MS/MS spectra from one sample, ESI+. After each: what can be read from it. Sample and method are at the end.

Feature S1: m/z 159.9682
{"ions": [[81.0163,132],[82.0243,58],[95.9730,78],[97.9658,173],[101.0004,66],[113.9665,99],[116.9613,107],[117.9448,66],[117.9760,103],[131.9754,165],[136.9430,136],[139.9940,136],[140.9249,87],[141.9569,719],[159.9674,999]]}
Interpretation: Reads as inorganic or metal-containing ion. A better scan would help confirm this. tR 1.1 min.

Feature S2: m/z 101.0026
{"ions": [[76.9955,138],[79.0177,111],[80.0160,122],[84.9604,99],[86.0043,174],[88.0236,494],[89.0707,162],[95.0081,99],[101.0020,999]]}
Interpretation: Not annotated. tR 1.3 min.

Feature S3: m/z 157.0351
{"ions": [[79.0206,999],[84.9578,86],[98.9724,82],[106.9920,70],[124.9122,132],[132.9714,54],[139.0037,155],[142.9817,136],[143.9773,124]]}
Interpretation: Ion formula C4H13O2S2+; adduct and structure open. A better scan would help confirm this. tR 1.5 min.
Annotated peaks: m/z 79.0206 C2H7OS+ loss of C2H6OS

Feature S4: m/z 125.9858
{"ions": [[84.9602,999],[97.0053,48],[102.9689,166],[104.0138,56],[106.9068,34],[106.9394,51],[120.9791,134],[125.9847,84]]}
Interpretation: Probably not a sample metabolite as such: calcium adduct ion, CaC3H4NO2+. tR 1.5 min.

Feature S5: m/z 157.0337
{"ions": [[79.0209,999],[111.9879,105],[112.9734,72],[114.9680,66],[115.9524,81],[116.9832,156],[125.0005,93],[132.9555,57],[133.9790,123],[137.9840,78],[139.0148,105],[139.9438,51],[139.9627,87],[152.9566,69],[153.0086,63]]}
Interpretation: Ion formula C4H13O2S2+; adduct and structure open. A better scan would help confirm this. tR 1.5 min.
Annotated peaks: m/z 79.0209 C2H7OS+ loss of C2H6OS

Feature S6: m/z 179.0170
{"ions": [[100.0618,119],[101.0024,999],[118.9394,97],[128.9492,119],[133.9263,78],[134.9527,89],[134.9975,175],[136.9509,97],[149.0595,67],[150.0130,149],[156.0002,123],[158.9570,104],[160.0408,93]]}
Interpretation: Ion formula probably C4H12NaO2S2+. A better scan would help confirm this. tR 1.5 min.
Annotated peaks: m/z 101.0024 C2H6NaOS+ loss of C2H6OS

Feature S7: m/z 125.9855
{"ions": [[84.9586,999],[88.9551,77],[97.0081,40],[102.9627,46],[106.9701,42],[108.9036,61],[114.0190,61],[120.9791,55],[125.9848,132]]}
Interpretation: Probably not a sample metabolite as such: calcium adduct ion, CaC3H4NO2+. A better scan would help confirm this. tR 1.5 min.

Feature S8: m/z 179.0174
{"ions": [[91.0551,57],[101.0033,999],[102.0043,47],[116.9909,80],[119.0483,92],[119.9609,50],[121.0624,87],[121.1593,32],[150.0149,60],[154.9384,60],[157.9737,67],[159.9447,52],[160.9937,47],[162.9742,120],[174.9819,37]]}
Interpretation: Ion formula probably C4H12NaO2S2+. A better scan would help confirm this. tR 1.5 min.
Annotated peaks: m/z 101.0033 C2H6NaOS+ loss of C2H6OS

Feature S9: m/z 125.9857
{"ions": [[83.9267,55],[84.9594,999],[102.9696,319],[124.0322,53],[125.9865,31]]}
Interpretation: Probably not a sample metabolite as such: calcium adduct ion, CaC3H4NO2+. tR 1.5 min.

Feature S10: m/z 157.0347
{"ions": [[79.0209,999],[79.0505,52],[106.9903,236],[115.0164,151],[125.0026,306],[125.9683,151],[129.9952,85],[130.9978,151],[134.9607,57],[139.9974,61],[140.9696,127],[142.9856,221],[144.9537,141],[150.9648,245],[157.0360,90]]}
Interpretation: Ion formula C4H13O2S2+; adduct and structure open. A better scan would help confirm this. Some main peaks are unassigned, so the spectrum may be mixed. tR 1.5 min.

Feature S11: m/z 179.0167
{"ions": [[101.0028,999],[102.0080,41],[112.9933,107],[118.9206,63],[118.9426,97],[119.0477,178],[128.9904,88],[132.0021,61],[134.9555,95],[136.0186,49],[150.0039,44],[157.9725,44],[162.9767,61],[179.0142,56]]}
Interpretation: Ion formula probably C4H12NaO2S2+. A better scan would help confirm this. tR 1.6 min.
Annotated peaks: m/z 101.0028 C2H6NaOS+ loss of C2H6OS

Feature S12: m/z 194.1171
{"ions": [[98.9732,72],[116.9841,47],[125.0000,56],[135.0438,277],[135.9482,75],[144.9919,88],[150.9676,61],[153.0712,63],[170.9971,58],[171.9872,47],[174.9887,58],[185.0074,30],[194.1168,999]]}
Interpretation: Ion formula probably C11H16NO2+. tR 1.6 min.

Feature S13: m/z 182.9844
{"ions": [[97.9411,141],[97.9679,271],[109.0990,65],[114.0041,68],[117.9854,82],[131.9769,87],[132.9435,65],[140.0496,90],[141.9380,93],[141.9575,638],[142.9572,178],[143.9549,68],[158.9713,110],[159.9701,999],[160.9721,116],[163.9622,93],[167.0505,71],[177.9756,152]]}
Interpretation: Reads as inorganic or metal-containing ion. tR 1.6 min.

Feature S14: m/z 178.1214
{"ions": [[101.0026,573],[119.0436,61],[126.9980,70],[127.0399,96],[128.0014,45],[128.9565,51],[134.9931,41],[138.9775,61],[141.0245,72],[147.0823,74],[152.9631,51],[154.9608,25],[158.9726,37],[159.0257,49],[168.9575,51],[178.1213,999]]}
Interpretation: Ion formula probably C11H16NO+. A better scan would help confirm this. tR 1.6 min.

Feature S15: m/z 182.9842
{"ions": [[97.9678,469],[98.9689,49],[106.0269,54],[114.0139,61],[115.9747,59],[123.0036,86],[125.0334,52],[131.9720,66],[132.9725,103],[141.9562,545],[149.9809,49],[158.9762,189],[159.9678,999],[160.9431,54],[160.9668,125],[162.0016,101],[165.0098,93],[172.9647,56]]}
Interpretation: Reads as inorganic or metal-containing ion. tR 1.6 min.

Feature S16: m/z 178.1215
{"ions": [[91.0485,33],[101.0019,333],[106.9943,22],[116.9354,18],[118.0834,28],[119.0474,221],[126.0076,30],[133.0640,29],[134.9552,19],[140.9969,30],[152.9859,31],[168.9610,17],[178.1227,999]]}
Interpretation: Ion formula C11H16NO+; adduct and structure open. A better scan would help confirm this. tR 1.6 min.

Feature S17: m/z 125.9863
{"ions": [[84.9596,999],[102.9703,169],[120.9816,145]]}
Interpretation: Probably not a sample metabolite as such: calcium adduct ion, CaC3H4NO2+. tR 1.7 min.

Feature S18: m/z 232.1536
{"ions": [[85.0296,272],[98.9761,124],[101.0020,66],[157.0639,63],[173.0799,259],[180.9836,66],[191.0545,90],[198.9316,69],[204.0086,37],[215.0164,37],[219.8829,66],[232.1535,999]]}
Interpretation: Ion formula C11H22NO4+; adduct and structure open. tR 1.7 min.

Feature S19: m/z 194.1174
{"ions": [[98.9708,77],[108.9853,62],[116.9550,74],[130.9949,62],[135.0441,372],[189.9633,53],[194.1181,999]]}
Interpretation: Ion formula probably C11H16NO2+. tR 1.8 min.
Annotated peaks: m/z 194.1181 precursor; m/z 135.0441 C8H7O2+ loss of C3H9N

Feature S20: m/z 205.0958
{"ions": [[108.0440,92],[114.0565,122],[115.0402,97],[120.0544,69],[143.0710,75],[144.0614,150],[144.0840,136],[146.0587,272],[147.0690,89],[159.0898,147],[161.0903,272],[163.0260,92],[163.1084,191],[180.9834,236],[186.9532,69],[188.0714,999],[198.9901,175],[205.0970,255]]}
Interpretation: Ion formula C11H13N2O2+; adduct and structure open. A better scan would help confirm this. tR 1.8 min.

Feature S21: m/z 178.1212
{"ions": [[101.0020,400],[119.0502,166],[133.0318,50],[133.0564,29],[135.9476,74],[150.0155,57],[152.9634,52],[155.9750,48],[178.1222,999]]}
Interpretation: Ion formula probably C11H16NO+. A better scan would help confirm this. tR 1.8 min.

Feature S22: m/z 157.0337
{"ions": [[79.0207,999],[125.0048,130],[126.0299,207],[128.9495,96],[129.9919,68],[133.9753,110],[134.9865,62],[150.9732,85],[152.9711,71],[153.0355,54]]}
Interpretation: Ion formula probably C4H13O2S2+. A better scan would help confirm this. tR 1.8 min.
Annotated peaks: m/z 79.0207 C2H7OS+ loss of C2H6OS

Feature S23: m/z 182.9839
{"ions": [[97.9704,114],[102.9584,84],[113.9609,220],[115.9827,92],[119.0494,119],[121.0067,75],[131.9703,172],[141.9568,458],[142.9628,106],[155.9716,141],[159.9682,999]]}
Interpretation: Reads as inorganic or metal-containing ion. tR 1.8 min.

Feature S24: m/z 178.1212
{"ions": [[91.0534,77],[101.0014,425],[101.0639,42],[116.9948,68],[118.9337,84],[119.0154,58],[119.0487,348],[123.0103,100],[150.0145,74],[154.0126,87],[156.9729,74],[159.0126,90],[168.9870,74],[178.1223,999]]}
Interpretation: Ion formula probably C11H16NO+. A better scan would help confirm this. tR 1.9 min.

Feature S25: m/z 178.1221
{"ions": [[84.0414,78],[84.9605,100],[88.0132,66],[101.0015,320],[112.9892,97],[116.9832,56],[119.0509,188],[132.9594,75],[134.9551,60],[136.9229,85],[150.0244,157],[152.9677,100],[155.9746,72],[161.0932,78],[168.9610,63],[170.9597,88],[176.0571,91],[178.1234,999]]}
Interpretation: Ion formula probably C11H16NO+. A better scan would help confirm this. tR 2.0 min.

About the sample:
Instrument: maXis
Run type: pooled QC
Data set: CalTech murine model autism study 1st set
